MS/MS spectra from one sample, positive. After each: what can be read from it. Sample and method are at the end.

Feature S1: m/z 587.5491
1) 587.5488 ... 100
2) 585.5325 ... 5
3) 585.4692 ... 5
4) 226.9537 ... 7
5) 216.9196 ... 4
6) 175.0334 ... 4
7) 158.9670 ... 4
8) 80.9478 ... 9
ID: Reads as inorganic or metal-containing ion. Estimated probability 0.65. It comes off at 701 s.

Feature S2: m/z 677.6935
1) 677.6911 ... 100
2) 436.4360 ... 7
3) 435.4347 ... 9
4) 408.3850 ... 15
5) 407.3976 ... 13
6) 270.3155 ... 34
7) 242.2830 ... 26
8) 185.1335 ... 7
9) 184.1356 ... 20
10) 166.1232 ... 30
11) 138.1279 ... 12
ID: Low-mass fragments fit 166.1232 C10H16NO+, 138.1279 C9H16N+. It comes off at 641 s.

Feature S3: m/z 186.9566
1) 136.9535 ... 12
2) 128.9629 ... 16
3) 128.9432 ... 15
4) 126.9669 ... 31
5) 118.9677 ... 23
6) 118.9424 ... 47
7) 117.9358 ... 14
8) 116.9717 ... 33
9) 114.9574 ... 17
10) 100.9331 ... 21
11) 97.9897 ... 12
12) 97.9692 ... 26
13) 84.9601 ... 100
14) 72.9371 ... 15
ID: Reads as inorganic or metal-containing ion. Estimated probability 0.80. It comes off at 746 s.

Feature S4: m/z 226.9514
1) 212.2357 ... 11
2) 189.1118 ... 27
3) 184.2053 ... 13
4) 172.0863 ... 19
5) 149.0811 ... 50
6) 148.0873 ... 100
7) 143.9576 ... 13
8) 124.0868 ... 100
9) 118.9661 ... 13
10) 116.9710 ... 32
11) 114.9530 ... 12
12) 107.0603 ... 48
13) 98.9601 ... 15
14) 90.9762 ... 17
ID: Reads as inorganic or metal-containing ion. A better scan would help confirm this. Estimated probability 0.78. It comes off at 731 s.

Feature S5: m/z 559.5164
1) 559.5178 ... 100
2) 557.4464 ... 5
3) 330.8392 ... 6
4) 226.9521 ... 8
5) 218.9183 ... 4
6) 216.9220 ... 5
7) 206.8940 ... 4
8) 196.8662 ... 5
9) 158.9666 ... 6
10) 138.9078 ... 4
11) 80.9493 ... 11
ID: Reads as inorganic or metal-containing ion. Estimated probability 0.65. It comes off at 725 s.

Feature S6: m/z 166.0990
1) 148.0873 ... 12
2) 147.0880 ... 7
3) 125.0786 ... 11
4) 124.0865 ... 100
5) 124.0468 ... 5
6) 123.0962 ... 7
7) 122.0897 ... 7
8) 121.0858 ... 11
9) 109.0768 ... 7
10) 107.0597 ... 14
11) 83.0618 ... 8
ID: Likely formula C8H11N3O ([M+H]+, ion C8H12N3O+). Estimated probability 0.81. It comes off at 729 s.
Candidates for C8H11N3O [M+H]+, with the chance of each: N-(2,4-diaminophenyl)acetamide, CC(=O)Nc1ccc(N)cc1N (6%); CC(=O)Nc1ccc(C)c(N)n1 (in silico) (5%); CC(=O)Nc1nc(N)ccc1C (in silico) (4%); CC(=O)Nc1cc(C)cc(N)n1 (in silico) (4%); something else (81%)
Peak assignments: 107.0597 C6H7N2+; 109.0768 C6H9N2+; 124.0865 C6H10N3+; 148.0873 C8H10N3+

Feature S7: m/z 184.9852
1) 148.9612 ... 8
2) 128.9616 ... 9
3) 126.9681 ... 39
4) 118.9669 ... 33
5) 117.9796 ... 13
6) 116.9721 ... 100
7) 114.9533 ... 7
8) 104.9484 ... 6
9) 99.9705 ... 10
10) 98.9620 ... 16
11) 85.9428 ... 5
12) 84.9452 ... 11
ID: Reads as inorganic or metal-containing ion. Estimated probability 0.80. It comes off at 676 s.

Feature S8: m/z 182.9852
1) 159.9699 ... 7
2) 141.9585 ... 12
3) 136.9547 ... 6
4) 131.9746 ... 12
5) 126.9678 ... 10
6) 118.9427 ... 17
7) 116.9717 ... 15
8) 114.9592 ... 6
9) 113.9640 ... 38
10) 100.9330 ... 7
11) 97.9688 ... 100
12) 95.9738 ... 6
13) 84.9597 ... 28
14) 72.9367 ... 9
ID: Reads as inorganic or metal-containing ion. Estimated probability 0.80. It comes off at 747 s.

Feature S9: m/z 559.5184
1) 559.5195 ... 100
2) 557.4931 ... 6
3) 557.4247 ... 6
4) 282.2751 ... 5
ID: Composition C34H68N2NaO2+; not identified further. Another ion of the same compound would help confirm this. It comes off at 658 s.

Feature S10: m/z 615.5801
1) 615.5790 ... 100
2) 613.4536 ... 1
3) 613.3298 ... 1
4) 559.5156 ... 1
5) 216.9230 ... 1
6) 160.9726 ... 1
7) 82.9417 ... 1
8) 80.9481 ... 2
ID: Composition C38H76N2NaO2+; not identified further. Another ion of the same compound would help confirm this. It comes off at 723 s.

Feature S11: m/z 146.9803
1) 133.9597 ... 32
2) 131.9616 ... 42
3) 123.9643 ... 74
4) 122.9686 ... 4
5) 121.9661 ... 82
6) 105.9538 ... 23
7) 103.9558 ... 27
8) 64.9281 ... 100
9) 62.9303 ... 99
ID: Reads as inorganic or metal-containing ion. Estimated probability 0.80. It comes off at 729 s.

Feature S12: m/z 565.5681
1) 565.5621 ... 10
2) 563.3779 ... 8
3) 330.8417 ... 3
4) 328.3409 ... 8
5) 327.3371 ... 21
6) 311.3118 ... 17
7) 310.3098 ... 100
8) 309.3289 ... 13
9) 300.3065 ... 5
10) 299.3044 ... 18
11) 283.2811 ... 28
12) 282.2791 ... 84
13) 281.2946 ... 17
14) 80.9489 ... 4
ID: [M+H]+ of C36H72N2O2; probably N-[2-(hexadecanoylamino)ethyl]octadecanamide, CCCCCCCCCCCCCCCCCC(=O)NCCNC(=O)CCCCCCCCCCCCCCC or a near isomer. Likely class: Fatty Acyls. Estimated probability 0.73. It comes off at 636 s.
Candidates for C36H72N2O2 [M+H]+, with the chance of each: N-[2-(hexadecanoylamino)ethyl]octadecanamide, CCCCCCCCCCCCCCCCCC(=O)NCCNC(=O)CCCCCCCCCCCCCCC (73%); something else (27%)
Peak assignments: 281.2946 C18H37N2+; 282.2791 C18H36NO+; 310.3098 C20H40NO+; 327.3371 C20H43N2O+; 565.5621 C36H73N2O2+ (precursor)

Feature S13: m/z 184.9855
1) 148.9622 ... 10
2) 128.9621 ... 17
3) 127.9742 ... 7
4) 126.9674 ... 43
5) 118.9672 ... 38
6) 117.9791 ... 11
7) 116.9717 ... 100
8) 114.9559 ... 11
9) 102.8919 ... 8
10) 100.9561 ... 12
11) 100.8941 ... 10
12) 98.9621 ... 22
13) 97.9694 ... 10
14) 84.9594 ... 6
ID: Reads as inorganic or metal-containing ion. Estimated probability 0.80. It comes off at 735 s.

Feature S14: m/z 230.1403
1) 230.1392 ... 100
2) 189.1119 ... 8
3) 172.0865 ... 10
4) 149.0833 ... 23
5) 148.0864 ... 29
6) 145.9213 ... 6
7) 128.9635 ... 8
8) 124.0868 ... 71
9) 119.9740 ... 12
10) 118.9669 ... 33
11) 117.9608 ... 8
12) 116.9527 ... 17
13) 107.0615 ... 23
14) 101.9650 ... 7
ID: Tentative composition C12H16N5+. A better scan would help confirm this. It comes off at 735 s.

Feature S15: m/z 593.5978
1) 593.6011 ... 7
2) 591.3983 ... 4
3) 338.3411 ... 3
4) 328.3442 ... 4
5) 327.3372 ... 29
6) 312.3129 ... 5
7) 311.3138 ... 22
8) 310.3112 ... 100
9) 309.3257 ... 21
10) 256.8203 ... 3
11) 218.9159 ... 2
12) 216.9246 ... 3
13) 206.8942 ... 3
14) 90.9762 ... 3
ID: [M+H]+ of C38H76N2O2; probably CCCCCCCCCCCCCCCCCC(=O)NCCNC(=O)CCCCCCCCCCCCCCCCC or a near isomer. Likely class: Fatty Acyls. Estimated probability 0.75. It comes off at 723 s.
Candidates for C38H76N2O2 [M+H]+, with the chance of each: CCCCCCCCCCCCCCCCCC(=O)NCCNC(=O)CCCCCCCCCCCCCCCCC (75%); something else (25%)
Peak assignments: 309.3257 C20H41N2+; 310.3112 C20H40NO+; 327.3372 C20H43N2O+; 593.6011 C38H77N2O2+ (precursor)

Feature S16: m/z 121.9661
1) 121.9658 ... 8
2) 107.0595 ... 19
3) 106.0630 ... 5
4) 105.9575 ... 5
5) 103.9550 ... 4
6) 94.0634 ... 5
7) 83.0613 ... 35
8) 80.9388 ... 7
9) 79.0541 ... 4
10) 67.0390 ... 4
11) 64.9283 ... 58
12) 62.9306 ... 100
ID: Reads as inorganic or metal-containing ion. Estimated probability 0.80. It comes off at 730 s.

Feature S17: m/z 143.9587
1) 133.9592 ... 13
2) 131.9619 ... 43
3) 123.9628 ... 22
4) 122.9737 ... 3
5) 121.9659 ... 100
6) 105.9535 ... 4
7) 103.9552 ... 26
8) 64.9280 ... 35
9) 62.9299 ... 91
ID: Reads as inorganic or metal-containing ion. Estimated probability 0.80. It comes off at 700 s.

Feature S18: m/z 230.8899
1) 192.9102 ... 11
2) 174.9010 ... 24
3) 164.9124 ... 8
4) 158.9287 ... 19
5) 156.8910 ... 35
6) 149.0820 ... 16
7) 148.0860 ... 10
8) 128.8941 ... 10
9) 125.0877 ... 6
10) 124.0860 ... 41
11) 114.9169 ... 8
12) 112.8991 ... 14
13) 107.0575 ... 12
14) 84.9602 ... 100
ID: Reads as inorganic or metal-containing ion. Estimated probability 0.80. It comes off at 742 s.

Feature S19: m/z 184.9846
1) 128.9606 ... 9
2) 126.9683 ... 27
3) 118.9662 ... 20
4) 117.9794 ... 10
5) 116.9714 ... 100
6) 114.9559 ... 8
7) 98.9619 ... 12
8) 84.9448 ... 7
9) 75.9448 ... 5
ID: Reads as inorganic or metal-containing ion. Estimated probability 0.80. It comes off at 705 s.

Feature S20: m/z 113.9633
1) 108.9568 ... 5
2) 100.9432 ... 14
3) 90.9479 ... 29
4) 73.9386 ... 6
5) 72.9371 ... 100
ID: Reads as inorganic or metal-containing ion. Estimated probability 0.80. It comes off at 743 s.

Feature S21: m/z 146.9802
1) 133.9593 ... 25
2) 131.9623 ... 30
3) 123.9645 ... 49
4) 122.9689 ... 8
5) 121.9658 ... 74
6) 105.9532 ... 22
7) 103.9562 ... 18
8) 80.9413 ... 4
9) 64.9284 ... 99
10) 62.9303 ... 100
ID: Reads as inorganic or metal-containing ion. Estimated probability 0.80. It comes off at 688 s.

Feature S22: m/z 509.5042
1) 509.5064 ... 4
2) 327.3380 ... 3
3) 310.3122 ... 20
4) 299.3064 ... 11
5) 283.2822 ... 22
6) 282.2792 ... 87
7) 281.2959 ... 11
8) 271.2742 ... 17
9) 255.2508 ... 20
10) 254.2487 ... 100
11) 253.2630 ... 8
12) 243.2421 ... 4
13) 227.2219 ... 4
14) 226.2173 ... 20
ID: Tentatively N-[2-(tetradecanoylamino)ethyl]hexadecanamide, CCCCCCCCCCCCCCCC(=O)NCCNC(=O)CCCCCCCCCCCCC or a related isomer (C32H64N2O2, [M+H]+). Likely class: Fatty Acyls. Estimated probability 0.50. It comes off at 644 s.
Candidates for C32H64N2O2 [M+H]+, with the chance of each: N-[2-(tetradecanoylamino)ethyl]hexadecanamide, CCCCCCCCCCCCCCCC(=O)NCCNC(=O)CCCCCCCCCCCCC (50%); something else (50%)
Peak assignments: 226.2173 C14H28NO+; 253.2630 C16H33N2+; 254.2487 C16H32NO+; 271.2742 C16H35N2O+; 281.2959 C18H37N2+; 282.2792 C18H36NO+; 299.3064 C18H39N2O+; 509.5064 C32H65N2O2+ (precursor)

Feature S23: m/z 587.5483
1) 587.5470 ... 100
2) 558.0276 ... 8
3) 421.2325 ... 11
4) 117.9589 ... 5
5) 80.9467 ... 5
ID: Composition C36H72N2NaO2+; not identified further. Another ion of the same compound would help confirm this. It comes off at 638 s.

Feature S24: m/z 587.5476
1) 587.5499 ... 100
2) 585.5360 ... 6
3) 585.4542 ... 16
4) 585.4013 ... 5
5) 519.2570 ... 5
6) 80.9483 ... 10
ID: Reads as inorganic or metal-containing ion. A better scan would help confirm this. Estimated probability 0.78. It comes off at 664 s.

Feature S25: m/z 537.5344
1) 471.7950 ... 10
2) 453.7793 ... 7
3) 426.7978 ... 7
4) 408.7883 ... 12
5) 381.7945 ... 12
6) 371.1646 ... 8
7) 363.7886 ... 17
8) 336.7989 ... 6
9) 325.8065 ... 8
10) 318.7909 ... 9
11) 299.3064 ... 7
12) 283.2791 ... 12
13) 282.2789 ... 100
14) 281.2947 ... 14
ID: Tentatively N-[2-(hexadecanoylamino)ethyl]hexadecanamide, CCCCCCCCCCCCCCCC(=O)NCCNC(=O)CCCCCCCCCCCCCCC or a related isomer (C34H68N2O2, [M+H]+). Likely class: Fatty Acyls. Estimated probability 0.64. It comes off at 666 s.
Candidates for C34H68N2O2 [M+H]+, with the chance of each: N-[2-(hexadecanoylamino)ethyl]hexadecanamide, CCCCCCCCCCCCCCCC(=O)NCCNC(=O)CCCCCCCCCCCCCCC (64%); something else (36%)
Peak assignments: 281.2947 C18H37N2+; 282.2789 C18H36NO+; 299.3064 C18H39N2O+

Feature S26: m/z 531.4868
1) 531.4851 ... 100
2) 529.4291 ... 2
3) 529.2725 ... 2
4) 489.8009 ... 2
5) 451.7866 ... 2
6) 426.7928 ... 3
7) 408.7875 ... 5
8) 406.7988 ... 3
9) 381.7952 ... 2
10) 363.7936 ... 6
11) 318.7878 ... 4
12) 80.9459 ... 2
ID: Composition C32H64N2NaO2+; not identified further. Another ion of the same compound would help confirm this. It comes off at 643 s.

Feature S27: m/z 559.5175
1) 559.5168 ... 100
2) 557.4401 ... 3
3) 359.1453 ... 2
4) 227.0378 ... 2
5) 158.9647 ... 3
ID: Composition C34H68N2NaO2+; not identified further. Another ion of the same compound would help confirm this. It comes off at 690 s.

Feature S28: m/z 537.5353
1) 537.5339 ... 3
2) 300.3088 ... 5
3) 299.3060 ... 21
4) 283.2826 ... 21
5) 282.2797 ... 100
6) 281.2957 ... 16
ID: Tentatively N-[2-(hexadecanoylamino)ethyl]hexadecanamide, CCCCCCCCCCCCCCCC(=O)NCCNC(=O)CCCCCCCCCCCCCCC or a related isomer (C34H68N2O2, [M+H]+). Likely class: Fatty Acyls. Estimated probability 0.68. It comes off at 694 s.
Candidates for C34H68N2O2 [M+H]+, with the chance of each: N-[2-(hexadecanoylamino)ethyl]hexadecanamide, CCCCCCCCCCCCCCCC(=O)NCCNC(=O)CCCCCCCCCCCCCCC (68%); something else (32%)
Peak assignments: 281.2957 C18H37N2+; 282.2797 C18H36NO+; 299.3060 C18H39N2O+; 537.5339 C34H69N2O2+ (precursor)

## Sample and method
Species: Acinonyx jubatus
Instrument: maXis
Preparation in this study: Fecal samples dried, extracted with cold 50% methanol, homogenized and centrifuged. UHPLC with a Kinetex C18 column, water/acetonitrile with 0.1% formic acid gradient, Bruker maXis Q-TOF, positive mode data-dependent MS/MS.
Run details: material: feces; treatment: beef-only diet; method: C18 UHPLC, maXis Q-TOF, positive mode; extract: 50% methanol
Title: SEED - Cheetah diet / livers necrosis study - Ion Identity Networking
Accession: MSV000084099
